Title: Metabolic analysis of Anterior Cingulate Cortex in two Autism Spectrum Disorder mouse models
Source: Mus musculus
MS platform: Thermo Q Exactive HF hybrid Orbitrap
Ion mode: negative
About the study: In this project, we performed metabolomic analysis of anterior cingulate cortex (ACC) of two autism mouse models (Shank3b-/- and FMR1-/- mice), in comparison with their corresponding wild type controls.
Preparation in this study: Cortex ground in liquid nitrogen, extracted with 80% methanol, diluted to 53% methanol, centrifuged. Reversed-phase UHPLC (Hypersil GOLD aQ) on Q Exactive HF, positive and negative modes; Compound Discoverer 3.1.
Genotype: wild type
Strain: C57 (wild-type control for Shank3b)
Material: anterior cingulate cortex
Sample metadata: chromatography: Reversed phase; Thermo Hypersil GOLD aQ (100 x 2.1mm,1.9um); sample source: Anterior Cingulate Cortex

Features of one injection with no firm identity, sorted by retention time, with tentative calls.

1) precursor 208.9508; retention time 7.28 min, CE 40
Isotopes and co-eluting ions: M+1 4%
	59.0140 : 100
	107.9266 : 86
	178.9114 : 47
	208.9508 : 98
Likely inorganic or metal-containing ion. Confidence 0.80.

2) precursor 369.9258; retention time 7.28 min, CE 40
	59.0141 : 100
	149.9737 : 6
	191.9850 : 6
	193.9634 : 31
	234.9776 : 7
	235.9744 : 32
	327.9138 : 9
Likely inorganic or metal-containing ion. Confidence 0.80.

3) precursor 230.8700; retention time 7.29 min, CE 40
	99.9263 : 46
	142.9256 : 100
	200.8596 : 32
Likely inorganic or metal-containing ion. Confidence 0.80.

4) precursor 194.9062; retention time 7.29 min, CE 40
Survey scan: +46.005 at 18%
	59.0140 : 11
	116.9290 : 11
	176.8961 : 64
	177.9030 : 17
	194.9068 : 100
Likely inorganic or metal-containing ion. Confidence 0.80.

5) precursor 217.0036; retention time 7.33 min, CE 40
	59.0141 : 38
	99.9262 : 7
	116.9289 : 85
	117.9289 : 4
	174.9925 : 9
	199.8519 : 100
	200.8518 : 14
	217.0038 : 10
Likely inorganic or metal-containing ion. This scan alone may not settle the call. Confidence 0.78. The spectrum may be mixed.

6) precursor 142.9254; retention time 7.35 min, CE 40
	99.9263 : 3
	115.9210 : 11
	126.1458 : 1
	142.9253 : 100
Best ion formula, uncertain: C3BrN2-. This scan alone may not settle the call.

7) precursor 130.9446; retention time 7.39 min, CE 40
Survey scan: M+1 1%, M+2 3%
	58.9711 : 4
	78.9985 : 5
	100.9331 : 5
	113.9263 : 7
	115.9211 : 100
Likely inorganic or metal-containing ion. Confidence 0.80.

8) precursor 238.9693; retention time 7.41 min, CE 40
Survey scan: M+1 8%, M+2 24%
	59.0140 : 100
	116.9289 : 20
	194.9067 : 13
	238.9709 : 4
Ranked ion formulas (unconfirmed): C6H7O6S2- (score 0.41, explains 40%).
